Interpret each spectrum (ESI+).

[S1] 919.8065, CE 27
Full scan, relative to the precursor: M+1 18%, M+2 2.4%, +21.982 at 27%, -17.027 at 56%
Tall [> 33 %]:
639.4921 [C36H67N2O7+]; 603.5229; 604.5276 [C38H70NO4+]; 319.2223 [C15H31N2O5+]; 602.5174; 637.4765 [C36H65N2O7+]; 620.5247; 601.5118 [C34H69N2O6+]; 619.5189; 95.0851 [C7H11+]; 621.5323
Medium [8–33 %]:
622.5358 [C38H72NO5+]; 81.0695 [C6H9+]; 109.1007 [C8H13+]; 618.5122; 600.5030; 623.4980 [C36H67N2O6+]; 121.1005 [C9H13+]
Result: Ion formula probably C56H107N2O7+. Another ion of the same compound would help confirm this. RT = 840 s

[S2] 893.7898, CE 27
Tall [> 33 %]:
578.5139; 577.5079; 319.2223 [C15H31N2O5+]; 637.4766; 620.5232 [C38H70NO5+]; 613.4766 [C34H65N2O7+]; 576.5033; 619.5182; 95.0851 [C7H11+]; 598.4878
Medium [8–33 %]:
594.5120; 81.0695 [C6H9+]; 597.4828 [C34H65N2O6+]; 575.4996 [C37H67O4+]; 595.5175; 109.1006 [C8H13+]; 602.5129; 601.5087
Result: Composition C54H105N2O7+; not identified further. Another ion of the same compound would help confirm this. The spectrum may be mixed. RT = 840 s

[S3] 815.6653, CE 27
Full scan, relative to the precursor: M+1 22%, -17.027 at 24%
Tall [> 33 %]:
184.0722 [C5H15NO4P+]
Medium [8–33 %]:
197.0796 [C10H13O4+]; 198.0830; 185.0758; 199.0846
Short [≤ 8 %]:
95.0851 [C7H11+]; 81.0695 [C6H9+]; 109.1007 [C8H13+]; 149.1315 [C11H17+]; 121.1006 [C9H13+]; 135.1160; 518.4254; 123.1162; 107.0850; 602.5178; 519.4385; 150.1348; 93.0693
Result: Tentatively the lipid PC O-38:3 (C46H88NO7P, [M+NH4]+). Another ion of the same compound would help confirm this. RT = 840 s

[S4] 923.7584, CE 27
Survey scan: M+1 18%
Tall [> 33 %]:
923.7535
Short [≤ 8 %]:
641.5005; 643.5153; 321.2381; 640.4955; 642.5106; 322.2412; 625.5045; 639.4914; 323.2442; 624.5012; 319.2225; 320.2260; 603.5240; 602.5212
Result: Composition C61H99N2O4+; not identified further. Another ion of the same compound would help confirm this. RT = 840 s

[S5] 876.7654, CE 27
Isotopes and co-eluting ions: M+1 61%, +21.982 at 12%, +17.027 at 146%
Tall [> 33 %]:
563.5000 [C36H67O4+]; 561.4843 [C36H65O4+]; 617.5101 [C39H69O5+]; 577.4769; 95.0851 [C7H11+]
Medium [8–33 %]:
109.1007 [C8H13+]; 279.2300 [C18H31O2+]; 81.0695 [C6H9+]; 261.2194 [C18H29O+]; 135.1161 [C10H15+]; 339.2873 [C21H39O3+]; 121.1005 [C9H13+]; 601.5154 [C39H69O4+]; 123.1162 [C9H15+]; 97.1008 [C7H13+]; 599.5010; 619.5247 [C39H71O5+]; 603.4892
Result: Ion formula probably C54H102NO7+. RT = 841 s

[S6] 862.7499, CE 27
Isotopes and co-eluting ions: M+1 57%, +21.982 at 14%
Tall [> 33 %]:
549.4842 [C35H65O4+]; 575.4996 [C37H67O4+]; 589.4788 [C37H65O5+]; 617.5099 [C39H69O5+]; 547.4685 [C35H63O4+]; 577.5095; 95.0851 [C7H11+]; 563.4639 [C35H63O5+]
Medium [8–33 %]:
109.1007 [C8H13+]; 81.0695 [C6H9+]; 565.4797 [C35H65O5+]; 576.5034; 135.1162 [C10H15+]; 551.5007 [C35H67O4+]; 279.2304 [C18H31O2+]; 121.1006 [C9H13+]; 261.2195 [C18H29O+]; 313.2714 [C19H37O3+]
Result: Ion formula probably C53H100NO7+. RT = 841 s

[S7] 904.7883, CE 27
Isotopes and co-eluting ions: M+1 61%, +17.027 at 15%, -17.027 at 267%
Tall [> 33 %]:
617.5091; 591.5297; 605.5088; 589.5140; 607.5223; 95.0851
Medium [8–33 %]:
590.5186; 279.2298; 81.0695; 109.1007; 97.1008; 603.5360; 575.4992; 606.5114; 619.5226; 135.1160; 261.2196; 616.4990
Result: Ion formula probably C56H104NO7+. RT = 842 s

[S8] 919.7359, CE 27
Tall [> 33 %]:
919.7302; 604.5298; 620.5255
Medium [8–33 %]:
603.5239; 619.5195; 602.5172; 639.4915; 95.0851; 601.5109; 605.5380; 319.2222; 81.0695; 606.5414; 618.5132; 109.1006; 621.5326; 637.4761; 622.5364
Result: Ion formula probably C57H100NaO7+. The spectrum may be mixed. RT = 843 s

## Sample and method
Source: Helicoverpa armigera
Acquired on: Thermo Fusion Tribrid Orbitrap
Treatment: artificial diet (control)
Time: mid response (12-24 h)
Medium: artificial diet
Material: whole larvae
Method: positive mode
Sample: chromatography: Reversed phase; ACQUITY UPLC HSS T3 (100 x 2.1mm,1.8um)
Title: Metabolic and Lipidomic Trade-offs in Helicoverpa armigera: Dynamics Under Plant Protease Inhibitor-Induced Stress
